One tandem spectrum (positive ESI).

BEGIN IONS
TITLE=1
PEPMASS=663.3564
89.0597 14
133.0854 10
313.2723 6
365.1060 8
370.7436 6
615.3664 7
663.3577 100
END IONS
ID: Tentative composition C30H56NaO14+. tR 9.6 min.
Annotated peaks: 663.3577 C30H56NaO14+ (precursor) | 365.1060 C12H22NaO11+ | 313.2723 C19H37O3+ | 133.0854 C6H13O3+ | 89.0597 C4H9O2+

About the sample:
Species: Streptomyces coelicolor
MS platform: Orbitrap ID-X
This injection: extract: butanol; method: Orbitrap ID-X LC-MS/MS
Dataset: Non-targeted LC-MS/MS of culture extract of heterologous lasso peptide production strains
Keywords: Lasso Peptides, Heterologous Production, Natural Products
